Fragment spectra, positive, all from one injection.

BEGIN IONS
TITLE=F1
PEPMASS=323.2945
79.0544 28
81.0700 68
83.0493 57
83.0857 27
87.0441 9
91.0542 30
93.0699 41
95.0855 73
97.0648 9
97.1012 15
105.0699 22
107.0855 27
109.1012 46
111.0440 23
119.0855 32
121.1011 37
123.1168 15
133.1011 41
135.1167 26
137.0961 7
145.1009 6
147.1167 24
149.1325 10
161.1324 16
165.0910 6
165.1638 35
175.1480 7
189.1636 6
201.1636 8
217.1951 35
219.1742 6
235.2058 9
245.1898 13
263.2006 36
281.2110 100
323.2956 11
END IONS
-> Composition C21H39O2+; not identified further. Another ion of the same compound would help confirm this. Retention 538 s.
Annotated peaks: 79.0544 C6H7+; 81.0700 C6H9+; 83.0493 C5H7O+; 83.0857 C6H11+; 87.0441 C4H7O2+; 91.0542 C7H7+; 93.0699 C7H9+; 95.0855 C7H11+; 97.0648 C6H9O+; 97.1012 C7H13+; 105.0699 C8H9+; 107.0855 C8H11+; 109.1012 C8H13+; 111.0440 C6H7O2+; 119.0855 C9H11+; 137.0961 C9H13O+; 145.1009 C11H13+; 147.1167 C11H15+; 149.1325 C11H17+; 161.1324 C12H17+; 165.1638 C12H21+; 175.1480 C13H19+; 235.2058 C16H27O+ (loss of C5H12O); 323.2956 C21H39O2+ (precursor)

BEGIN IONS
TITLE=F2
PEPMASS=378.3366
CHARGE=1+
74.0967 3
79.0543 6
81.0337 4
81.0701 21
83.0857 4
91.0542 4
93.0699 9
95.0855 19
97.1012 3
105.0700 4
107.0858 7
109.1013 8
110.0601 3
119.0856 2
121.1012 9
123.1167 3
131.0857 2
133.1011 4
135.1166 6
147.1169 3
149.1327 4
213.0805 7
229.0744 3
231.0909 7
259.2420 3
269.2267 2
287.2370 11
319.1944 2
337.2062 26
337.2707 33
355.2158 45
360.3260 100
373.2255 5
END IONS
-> A weak lead: FA 20:3;O amide of isobutylamine, C24H43NO2, [M+H]+. Retention 532 s.
Annotated peaks: 79.0543 C6H7+; 81.0701 C6H9+; 83.0857 C6H11+; 91.0542 C7H7+; 93.0699 C7H9+; 95.0855 C7H11+; 105.0700 C8H9+; 107.0858 C8H11+; 109.1013 C8H13+; 360.3260 C24H42NO+ (loss of H2O)

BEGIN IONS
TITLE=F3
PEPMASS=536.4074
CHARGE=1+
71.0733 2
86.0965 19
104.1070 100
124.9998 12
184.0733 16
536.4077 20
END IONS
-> Likely the lipid LPC O-20:1 (C28H58NO6P, [M+H]+). Retention 534 s.
Annotated peaks: 86.0965 C5H12N+; 104.1070 C5H14NO+; 124.9998 C2H6O4P+; 184.0733 C5H15NO4P+; 536.4077 C28H59NO6P+ (precursor)

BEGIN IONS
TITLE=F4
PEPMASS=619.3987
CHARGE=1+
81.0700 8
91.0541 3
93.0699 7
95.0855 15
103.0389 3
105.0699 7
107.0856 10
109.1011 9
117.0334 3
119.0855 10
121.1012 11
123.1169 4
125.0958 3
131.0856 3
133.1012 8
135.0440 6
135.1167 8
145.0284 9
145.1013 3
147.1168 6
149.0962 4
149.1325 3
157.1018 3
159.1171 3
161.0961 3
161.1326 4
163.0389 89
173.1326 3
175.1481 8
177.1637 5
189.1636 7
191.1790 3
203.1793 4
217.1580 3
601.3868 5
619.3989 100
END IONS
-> Tentatively 3beta-O-cis-caffeoylbetulinic acid, C=C(C)C1CCC2(C(=O)O)CCC3(C)C(CCC4C5(C)CCC(OC(=O)C=Cc6ccc(O)c(O)c6)C(C)(C)C5CCC43C)C12 or a related isomer (C39H54O6, [M+H]+). Retention 536 s.
Possible structures for C39H54O6 [M+H]+ (probability): 3beta-O-cis-caffeoylbetulinic acid, C=C(C)C1CCC2(C(=O)O)CCC3(C)C(CCC4C5(C)CCC(OC(=O)C=Cc6ccc(O)c(O)c6)C(C)(C)C5CCC43C)C12: 0.15; other: 0.85
Annotated peaks: 81.0700 C6H9+; 93.0699 C7H9+; 95.0855 C7H11+; 105.0699 C8H9+; 107.0856 C8H11+; 109.1011 C8H13+; 119.0855 C9H11+; 135.0440 C8H7O2+; 145.0284 C9H5O2+; 147.1168 C11H15+; 149.0962 C10H13O+; 161.1326 C12H17+; 163.0389 C9H7O3+; 175.1481 C13H19+; 177.1637 C13H21+; 189.1636 C14H21+; 203.1793 C15H23+; 601.3868 C39H53O5+ (loss of H2O); 619.3989 C39H55O6+ (precursor)

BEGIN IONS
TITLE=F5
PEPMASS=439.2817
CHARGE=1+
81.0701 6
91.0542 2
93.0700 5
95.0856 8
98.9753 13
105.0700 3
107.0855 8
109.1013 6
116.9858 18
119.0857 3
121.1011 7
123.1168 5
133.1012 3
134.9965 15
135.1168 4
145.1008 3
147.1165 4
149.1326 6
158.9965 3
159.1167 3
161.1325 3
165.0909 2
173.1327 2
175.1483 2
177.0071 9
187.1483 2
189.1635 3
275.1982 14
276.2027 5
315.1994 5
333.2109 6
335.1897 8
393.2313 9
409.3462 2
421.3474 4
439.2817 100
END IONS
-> Composition C21H44O7P+; not identified further. A better scan would help confirm this. Retention 538 s.

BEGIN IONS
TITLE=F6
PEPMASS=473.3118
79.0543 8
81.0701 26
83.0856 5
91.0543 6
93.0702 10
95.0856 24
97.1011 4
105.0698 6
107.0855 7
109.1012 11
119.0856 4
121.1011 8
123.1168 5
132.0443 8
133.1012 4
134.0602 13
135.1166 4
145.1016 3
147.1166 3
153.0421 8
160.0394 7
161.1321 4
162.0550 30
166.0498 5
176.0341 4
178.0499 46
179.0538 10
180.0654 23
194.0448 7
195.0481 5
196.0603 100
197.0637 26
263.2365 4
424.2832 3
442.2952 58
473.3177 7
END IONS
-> Low-mass fragments fit 109.1012 C8H13+, 107.0855 C8H11+, 105.0698 C8H9+, 95.0856 C7H11+, 93.0702 C7H9+, 91.0543 C7H7+, 81.0701 C6H9+, 79.0543 C6H7+. Ranked ion formulas (unconfirmed): C26H41N4O4+ (90% of fragment height). Retention 535 s.

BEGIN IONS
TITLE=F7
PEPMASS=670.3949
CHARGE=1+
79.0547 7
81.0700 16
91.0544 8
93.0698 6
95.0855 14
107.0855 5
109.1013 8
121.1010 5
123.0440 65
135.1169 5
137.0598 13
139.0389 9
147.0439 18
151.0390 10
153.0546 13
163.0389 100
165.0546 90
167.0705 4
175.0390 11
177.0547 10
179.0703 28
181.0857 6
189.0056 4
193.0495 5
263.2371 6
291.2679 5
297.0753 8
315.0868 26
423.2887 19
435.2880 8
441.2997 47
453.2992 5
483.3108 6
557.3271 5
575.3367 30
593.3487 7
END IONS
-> Tentative composition C38H56NO9+. Another ion of the same compound would help confirm this. Retention 532 s.
Annotated peaks: 79.0547 C6H7+; 81.0700 C6H9+; 91.0544 C7H7+; 93.0698 C7H9+; 95.0855 C7H11+; 107.0855 C8H11+; 109.1013 C8H13+; 123.0440 C7H7O2+; 137.0598 C8H9O2+; 139.0389 C7H7O3+; 147.0439 C9H7O2+; 151.0390 C8H7O3+; 153.0546 C8H9O3+; 163.0389 C9H7O3+; 165.0546 C9H9O3+; 167.0705 C9H11O3+; 175.0390 C10H7O3+; 177.0547 C10H9O3+; 179.0703 C10H11O3+; 181.0857 C10H13O3+; 193.0495 C10H9O4+; 263.2371 C18H31O+; 291.2679 C20H35O+; 297.0753 C17H13O5+; 315.0868 C17H15O6+; 423.2887 C28H39O3+; 435.2880 C29H39O3+; 441.2997 C28H41O4+; 453.2992 C29H41O4+; 483.3108 C30H43O5+; 557.3271 C36H45O5+; 575.3367 C36H47O6+ (loss of C2H9NO3); 593.3487 C36H49O7+ (loss of C2H7NO2)

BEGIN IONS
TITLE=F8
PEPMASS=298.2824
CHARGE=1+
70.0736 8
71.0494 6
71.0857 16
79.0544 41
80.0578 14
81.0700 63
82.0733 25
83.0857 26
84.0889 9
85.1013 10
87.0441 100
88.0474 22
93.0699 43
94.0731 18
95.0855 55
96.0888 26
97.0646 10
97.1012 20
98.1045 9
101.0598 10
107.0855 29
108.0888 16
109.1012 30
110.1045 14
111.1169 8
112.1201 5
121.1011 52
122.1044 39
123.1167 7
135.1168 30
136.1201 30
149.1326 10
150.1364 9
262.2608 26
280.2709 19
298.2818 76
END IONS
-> Tentative composition C19H37O2+. The selected precursor is its M+1 isotope peak. Retention 536 s.

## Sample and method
Listed for the study as a whole: Homo sapiens, Solanum lycopersicum
Mass spectrometer: Q Exactive
Material: human fecal extract
Method: C18 chromatography, positive mode, Q Exactive
Extract: 70/30 methanol/water, SPE
Group: mixture percent fecal 1_fecal 2_tomato_serum: 100_0_0_0
Dataset: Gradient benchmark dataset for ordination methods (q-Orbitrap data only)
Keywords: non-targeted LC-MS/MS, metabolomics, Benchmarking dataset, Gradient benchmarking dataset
